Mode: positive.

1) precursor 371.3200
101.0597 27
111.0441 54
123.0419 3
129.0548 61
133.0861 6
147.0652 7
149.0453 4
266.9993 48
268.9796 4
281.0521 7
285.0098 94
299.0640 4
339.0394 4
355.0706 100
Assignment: Reads as siloxane background ion. Estimated probability 0.95. tR 726 s.

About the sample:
MS platform: LTQ Velos ETD
Method: LC-MS/MS lipidomics, positive mode
Run type: pooled QC
Project: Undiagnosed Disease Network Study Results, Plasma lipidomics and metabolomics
